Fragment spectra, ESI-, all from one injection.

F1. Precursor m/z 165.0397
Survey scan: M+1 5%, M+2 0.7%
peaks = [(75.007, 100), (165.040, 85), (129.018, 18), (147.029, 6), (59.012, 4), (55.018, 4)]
[M-H]- of C5H10O6, probably Xylonic acid, O=C(O)C(O)C(O)C(O)CO. (p = 0.77). Retention time: 8.6 min. CE 30.
Possible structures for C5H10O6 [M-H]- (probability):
Xylonic acid, O=C(O)C(O)C(O)C(O)CO (77%)
other (23%)
Peak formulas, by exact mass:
m/z 55.018 C3H3O-
m/z 59.012 C2H3O2- acetate or sugar cross-ring ion
m/z 75.007 C2H3O3-
m/z 129.018 C5H5O4-
m/z 147.029 C5H7O5-
m/z 165.040 precursor

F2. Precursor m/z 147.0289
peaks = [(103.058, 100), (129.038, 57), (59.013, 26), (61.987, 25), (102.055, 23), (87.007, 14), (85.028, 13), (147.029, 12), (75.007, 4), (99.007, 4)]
Composition C5H7O5-; not identified further. Much of the strong signal is not assigned to this ion. The spectrum may be mixed. Retention time: 8.7 min. CE 30.

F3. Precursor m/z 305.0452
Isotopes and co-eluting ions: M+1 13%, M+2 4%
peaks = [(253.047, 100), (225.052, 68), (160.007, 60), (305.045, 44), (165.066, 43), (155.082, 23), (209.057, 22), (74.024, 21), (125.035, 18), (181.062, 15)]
Tentative composition C10H13N2O7S-. (p = 0.81). Retention time: 8.6 min. CE 30.
Peak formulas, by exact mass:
m/z 74.024 C2H4NO2-
m/z 125.035 C5H5N2O2-
m/z 155.082 C7H11N2O2-
m/z 160.007 C5H6NO3S-
m/z 165.066 C8H9N2O2-
m/z 305.045 precursor

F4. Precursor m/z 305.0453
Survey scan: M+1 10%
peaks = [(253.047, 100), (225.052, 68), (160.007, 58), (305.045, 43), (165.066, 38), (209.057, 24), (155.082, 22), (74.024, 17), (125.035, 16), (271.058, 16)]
Tentative composition C10H13N2O7S-. Retention time: 8.7 min. CE 30.

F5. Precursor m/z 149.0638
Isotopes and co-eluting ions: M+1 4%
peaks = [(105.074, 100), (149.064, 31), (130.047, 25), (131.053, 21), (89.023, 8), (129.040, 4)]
Precursor loses H2O to 131.053, CO2 to 105.074. Ranked ion formulas (unconfirmed): C6H13O2S-, score 0.74. The first would be C6H14O2S as [M-H]-. If C6H13O2S-: peaks explained: 131.053 C6H11OS-, 105.074 C5H13S-. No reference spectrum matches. Retention time: 8.6 min. CE 30.

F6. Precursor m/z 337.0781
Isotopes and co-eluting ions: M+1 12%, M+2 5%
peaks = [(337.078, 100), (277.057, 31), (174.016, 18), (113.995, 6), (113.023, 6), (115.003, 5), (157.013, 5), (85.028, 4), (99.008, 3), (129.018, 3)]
Composition C12H17O11-; not identified further. (p = 1.00). Retention time: 8.6 min. CE 30.
Peak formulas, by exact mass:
m/z 85.028 C4H5O2-
m/z 99.008 C4H3O3-
m/z 113.023 C5H5O3-
m/z 115.003 C4H3O4-
m/z 129.018 C5H5O4-
m/z 157.013 C6H5O5-
m/z 337.078 precursor

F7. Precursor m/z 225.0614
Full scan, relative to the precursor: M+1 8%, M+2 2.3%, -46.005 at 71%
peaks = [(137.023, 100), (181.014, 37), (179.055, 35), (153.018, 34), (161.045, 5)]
Composition C7H13O8-; not identified further. Retention time: 8.8 min. CE 30.

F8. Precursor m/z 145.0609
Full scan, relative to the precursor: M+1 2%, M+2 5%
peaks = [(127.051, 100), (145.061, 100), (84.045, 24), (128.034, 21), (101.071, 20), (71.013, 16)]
[M-H]- of C5H10N2O3, probably Glutamine, NC(=O)CCC(N)C(=O)O. (p = 0.85). Retention time: 8.8 min. CE 30.
Possible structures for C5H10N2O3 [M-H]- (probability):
Glutamine, NC(=O)CCC(N)C(=O)O (85%)
other (15%)
Peak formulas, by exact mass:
m/z 71.013 C3H3O2-
m/z 84.045 C4H6NO-
m/z 101.071 C4H9N2O-
m/z 127.051 C5H7N2O2-
m/z 128.034 C5H6NO3-
m/z 145.061 precursor

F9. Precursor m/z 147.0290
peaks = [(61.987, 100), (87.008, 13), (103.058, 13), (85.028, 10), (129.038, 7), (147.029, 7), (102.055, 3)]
Composition C5H7O5-; not identified further. A better scan would help confirm this. Much of the strong signal is not assigned to this ion. The spectrum may be mixed. Retention time: 8.8 min. CE 30.

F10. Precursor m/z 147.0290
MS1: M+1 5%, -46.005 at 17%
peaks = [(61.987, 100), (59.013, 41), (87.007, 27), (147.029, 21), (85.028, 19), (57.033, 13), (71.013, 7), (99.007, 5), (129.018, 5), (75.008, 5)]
Composition C5H7O5-; not identified further. Retention time: 8.6 min. CE 30.

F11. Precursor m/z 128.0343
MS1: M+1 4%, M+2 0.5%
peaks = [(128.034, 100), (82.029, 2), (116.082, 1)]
Composition C5H6NO3-; not identified further. Likely class: Carboxylic acids and derivatives. A better scan would help confirm this. (p = 0.98). Retention time: 8.8 min. CE 30.
Peak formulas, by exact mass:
m/z 82.029 C4H4NO-
m/z 128.034 precursor

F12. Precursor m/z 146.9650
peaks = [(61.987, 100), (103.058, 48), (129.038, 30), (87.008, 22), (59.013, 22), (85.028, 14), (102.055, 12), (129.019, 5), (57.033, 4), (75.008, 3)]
No formula scored well. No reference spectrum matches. The spectrum may be mixed. Retention time: 8.8 min. CE 30.

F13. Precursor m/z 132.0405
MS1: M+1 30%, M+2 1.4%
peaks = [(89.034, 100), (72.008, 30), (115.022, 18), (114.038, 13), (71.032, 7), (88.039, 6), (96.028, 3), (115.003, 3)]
Precursor loses HNCO to 89.034. No formula scored well. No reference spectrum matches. Retention time: 8.6 min. CE 30.

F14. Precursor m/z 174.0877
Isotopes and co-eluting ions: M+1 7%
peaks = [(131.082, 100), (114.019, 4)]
[M-H]- of C6H13N3O3, probably Citrulline, NC(=O)NCCCC(N)C(=O)O. (p = 0.78). Retention time: 8.7 min. CE 30.
Possible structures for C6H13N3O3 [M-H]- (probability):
Citrulline, NC(=O)NCCCC(N)C(=O)O (78%)
other (22%)
Peak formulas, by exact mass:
m/z 131.082 C5H11N2O2-

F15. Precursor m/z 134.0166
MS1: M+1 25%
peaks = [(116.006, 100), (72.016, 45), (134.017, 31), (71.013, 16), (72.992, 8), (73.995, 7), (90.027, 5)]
Composition C4H5O5-; not identified further. What was isolated is the M+1 isotope of that ion. Retention time: 8.7 min. CE 30.

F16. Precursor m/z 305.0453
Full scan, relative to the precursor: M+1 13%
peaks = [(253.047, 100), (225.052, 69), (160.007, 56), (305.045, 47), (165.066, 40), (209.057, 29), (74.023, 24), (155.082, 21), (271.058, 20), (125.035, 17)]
Tentative composition C10H13N2O7S-. Retention time: 8.5 min. CE 30.

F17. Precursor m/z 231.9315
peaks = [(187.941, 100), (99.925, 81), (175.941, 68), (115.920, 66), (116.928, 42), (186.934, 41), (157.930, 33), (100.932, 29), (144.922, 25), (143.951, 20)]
Reads as inorganic or metal-containing ion. (p = 0.80). Retention time: 8.5 min. CE 30.

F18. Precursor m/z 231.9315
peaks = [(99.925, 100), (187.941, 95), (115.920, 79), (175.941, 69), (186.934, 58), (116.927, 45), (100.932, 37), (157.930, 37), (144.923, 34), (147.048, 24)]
Reads as inorganic or metal-containing ion. (p = 0.80). Retention time: 8.8 min. CE 30.

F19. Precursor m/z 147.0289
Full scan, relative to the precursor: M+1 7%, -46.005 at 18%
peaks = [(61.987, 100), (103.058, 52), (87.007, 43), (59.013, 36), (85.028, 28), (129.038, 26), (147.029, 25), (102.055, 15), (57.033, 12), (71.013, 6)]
Composition C5H7O5-; not identified further. Much of the strong signal is not assigned to this ion. Retention time: 8.6 min. CE 30.

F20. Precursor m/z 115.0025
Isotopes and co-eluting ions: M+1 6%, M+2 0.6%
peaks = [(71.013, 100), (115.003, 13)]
Tentative composition C4H3O4-. (p = 0.55). Retention time: 8.6 min. CE 30.
Possible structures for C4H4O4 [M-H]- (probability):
Fumaric acid, O=C(O)C=CC(=O)O (38%)
other (62%)
Peak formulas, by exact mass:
m/z 71.013 C3H3O2-
m/z 115.003 precursor

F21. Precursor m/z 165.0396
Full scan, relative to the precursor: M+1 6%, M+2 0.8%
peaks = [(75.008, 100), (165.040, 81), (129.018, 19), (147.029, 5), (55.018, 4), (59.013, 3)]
[M-H]- of C5H10O6, probably Xylonic acid, O=C(O)C(O)C(O)C(O)CO. Likely class: Organooxygen compounds. (p = 0.78). Retention time: 8.5 min. CE 30.
Possible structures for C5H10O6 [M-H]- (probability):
Xylonic acid, O=C(O)C(O)C(O)C(O)CO (78%)
other (22%)
Peak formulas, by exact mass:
m/z 55.018 C3H3O-
m/z 75.008 C2H3O3-
m/z 129.018 C5H5O4-
m/z 147.029 C5H7O5-
m/z 165.040 precursor

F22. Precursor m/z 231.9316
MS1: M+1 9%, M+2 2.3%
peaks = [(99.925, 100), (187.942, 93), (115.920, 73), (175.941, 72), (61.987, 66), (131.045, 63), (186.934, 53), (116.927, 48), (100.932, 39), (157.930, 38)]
Reads as inorganic or metal-containing ion. (p = 0.80). Retention time: 8.6 min. CE 30.

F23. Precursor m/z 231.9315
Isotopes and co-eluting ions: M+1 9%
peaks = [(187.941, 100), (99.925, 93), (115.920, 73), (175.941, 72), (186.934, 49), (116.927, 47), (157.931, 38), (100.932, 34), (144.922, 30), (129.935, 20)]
Reads as inorganic or metal-containing ion. (p = 0.80). Retention time: 8.7 min. CE 30.

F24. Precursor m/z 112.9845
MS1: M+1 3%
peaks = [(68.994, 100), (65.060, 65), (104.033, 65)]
[M-H]- of C2HF3O2, probably Trifluoroacetic acid, O=C(O)C(F)(F)F. Retention time: 8.9 min. CE 30.

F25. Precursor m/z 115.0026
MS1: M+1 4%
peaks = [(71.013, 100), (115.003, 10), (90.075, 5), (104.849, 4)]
Likely formula C4H4O4 ([M-H]-, ion C4H3O4-). (p = 0.80). Retention time: 8.8 min. CE 30.
Possible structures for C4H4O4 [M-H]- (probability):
Fumaric acid, O=C(O)C=CC(=O)O (35%)
3-hydroxy-4-oxobut-2-enoic acid, O=CC(O)=CC(=O)O (4%)
other (61%)
Peak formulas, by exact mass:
m/z 71.013 C3H3O2-
m/z 115.003 precursor

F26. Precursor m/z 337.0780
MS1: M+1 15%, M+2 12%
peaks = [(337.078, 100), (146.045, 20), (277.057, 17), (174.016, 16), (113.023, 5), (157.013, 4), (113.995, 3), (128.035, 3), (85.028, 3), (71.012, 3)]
Composition C12H17O11-; not identified further. Likely class: Fatty Acyls. (p = 1.00). Retention time: 8.7 min. CE 30.
Peak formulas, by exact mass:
m/z 71.012 C3H3O2-
m/z 85.028 C4H5O2-
m/z 113.023 C5H5O3-
m/z 157.013 C6H5O5-
m/z 277.057 C10H13O9-
m/z 337.078 precursor

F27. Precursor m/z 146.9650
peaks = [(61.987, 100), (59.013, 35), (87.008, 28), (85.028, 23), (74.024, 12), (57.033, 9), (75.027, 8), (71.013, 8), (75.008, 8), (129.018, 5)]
No formula scored well. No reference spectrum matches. The spectrum may be mixed. Retention time: 8.6 min. CE 30.

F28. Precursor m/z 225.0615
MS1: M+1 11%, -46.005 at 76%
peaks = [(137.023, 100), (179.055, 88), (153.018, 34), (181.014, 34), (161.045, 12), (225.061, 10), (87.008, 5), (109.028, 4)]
Composition C7H13O8-; not identified further. Likely class: Organooxygen compounds. (p = 1.00). Retention time: 8.7 min. CE 30.
Peak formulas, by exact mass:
m/z 87.008 C3H3O3-
m/z 153.018 C7H5O4-
m/z 161.045 C6H9O5-
m/z 179.055 C6H11O6-
m/z 225.061 precursor

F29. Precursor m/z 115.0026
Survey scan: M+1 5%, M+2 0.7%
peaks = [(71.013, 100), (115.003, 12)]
Likely formula C4H4O4 ([M-H]-, ion C4H3O4-). A better scan would help confirm this. (p = 0.75). Retention time: 8.8 min. CE 30.
Possible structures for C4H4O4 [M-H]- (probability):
Fumaric acid, O=C(O)C=CC(=O)O (29%)
3-hydroxy-4-oxobut-2-enoic acid, O=CC(O)=CC(=O)O (3%)
other (68%)
Peak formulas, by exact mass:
m/z 71.013 C3H3O2-
m/z 115.003 precursor

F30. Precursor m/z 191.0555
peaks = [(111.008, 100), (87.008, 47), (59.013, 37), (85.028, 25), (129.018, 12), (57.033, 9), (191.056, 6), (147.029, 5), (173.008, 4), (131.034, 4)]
Likely formula C7H12O6 ([M-H]-, ion C7H11O6-). (p = 0.88) The spectrum may be mixed. Retention time: 8.8 min. CE 30.
Peak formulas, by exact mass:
m/z 57.033 C3H5O-
m/z 59.013 C2H3O2-
m/z 85.028 C4H5O2-
m/z 87.008 C3H3O3-
m/z 111.008 C5H3O3-
m/z 129.018 C5H5O4-
m/z 147.029 C5H7O5-
m/z 191.056 precursor

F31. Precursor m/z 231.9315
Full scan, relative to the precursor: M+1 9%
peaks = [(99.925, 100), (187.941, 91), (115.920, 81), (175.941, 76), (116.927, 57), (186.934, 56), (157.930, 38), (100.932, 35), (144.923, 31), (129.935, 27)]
Reads as inorganic or metal-containing ion. (p = 0.80). Retention time: 8.7 min. CE 30.

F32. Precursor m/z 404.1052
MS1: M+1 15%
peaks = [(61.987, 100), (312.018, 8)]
No formula scored well. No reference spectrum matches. Retention time: 8.6 min. CE 30.

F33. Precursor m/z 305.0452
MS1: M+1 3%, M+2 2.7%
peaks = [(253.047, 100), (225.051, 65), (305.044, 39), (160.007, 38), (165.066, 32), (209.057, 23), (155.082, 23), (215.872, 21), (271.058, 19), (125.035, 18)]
Tentative composition C10H13N2O7S-. Retention time: 8.8 min. CE 30.

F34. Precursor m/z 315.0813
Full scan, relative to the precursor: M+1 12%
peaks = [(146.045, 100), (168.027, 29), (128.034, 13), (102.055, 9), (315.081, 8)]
Ranked ion formulas (unconfirmed): C16H12FN2O4-, score 0.67; C12H15N2O8-, score 0.19. The first would be C16H13FN2O4 as [M-H]-. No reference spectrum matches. Retention time: 8.7 min. CE 30.

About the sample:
Sample origin: Arabidopsis thaliana
Acquired on: Thermo Q Exactive HF hybrid Orbitrap
Run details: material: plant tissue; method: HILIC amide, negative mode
Study: Arabidopsis Nit1 knockout metabolomics
Accession: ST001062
